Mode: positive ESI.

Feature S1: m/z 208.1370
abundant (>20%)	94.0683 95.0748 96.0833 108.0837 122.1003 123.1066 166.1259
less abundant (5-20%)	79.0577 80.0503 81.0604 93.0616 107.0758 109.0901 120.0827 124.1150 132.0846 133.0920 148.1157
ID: Mass differences fit C2H2O to 166.1259, C2H4O2 to 148.1157. Retention time: 121 s.

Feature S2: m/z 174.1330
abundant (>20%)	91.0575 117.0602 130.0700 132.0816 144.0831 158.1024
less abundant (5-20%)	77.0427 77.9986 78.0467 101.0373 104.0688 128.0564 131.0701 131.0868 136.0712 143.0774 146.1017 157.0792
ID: Mass differences fit C2H4 to 146.1017. Retention time: 121 s.

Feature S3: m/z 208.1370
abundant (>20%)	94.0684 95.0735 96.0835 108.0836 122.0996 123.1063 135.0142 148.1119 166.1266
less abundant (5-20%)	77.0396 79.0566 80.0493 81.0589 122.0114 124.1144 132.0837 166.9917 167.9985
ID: Mass differences fit C2H2O to 166.1266. Retention time: 122 s.

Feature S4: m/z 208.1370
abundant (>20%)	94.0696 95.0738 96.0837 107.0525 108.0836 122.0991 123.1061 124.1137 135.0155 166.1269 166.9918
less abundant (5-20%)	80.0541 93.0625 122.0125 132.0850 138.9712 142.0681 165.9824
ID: Mass differences fit C2H2O to 166.1269. Retention time: 122 s.

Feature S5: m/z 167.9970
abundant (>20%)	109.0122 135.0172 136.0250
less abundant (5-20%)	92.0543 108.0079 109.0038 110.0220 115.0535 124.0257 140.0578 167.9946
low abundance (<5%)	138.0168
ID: Tentative formulas, best first: C3H6NO5S+ (score 0.25, explains 45%). Retention time: 123 s.

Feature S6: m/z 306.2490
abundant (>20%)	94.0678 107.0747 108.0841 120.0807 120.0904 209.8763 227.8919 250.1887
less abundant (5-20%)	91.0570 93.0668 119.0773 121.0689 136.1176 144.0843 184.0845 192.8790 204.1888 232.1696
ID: No confident match or formula. Retention time: 123 s.

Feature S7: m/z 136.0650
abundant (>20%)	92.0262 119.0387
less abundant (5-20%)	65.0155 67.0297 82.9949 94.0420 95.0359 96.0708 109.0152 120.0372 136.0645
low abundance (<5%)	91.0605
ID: Mass differences fit NH3 to 119.0387. Low-mass fragments fit 67.0297 C3H3N2+. Retention time: 124 s.

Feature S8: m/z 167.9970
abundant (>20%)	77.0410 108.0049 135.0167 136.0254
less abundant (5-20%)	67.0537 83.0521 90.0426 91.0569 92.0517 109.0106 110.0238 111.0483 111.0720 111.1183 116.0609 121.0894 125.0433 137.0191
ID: No confident match or formula. Retention time: 125 s.

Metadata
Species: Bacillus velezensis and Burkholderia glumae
MS platform: Xevo G2 Q-Tof
Preparation in this study: Extracts from agar cultures analysed by LC-MS on a Xevo G2 Q-Tof, centroid data; three injections per sample.
Treatment: co-culture with B. glumae
Setting: co-culture zone, B. velezensis side
Title: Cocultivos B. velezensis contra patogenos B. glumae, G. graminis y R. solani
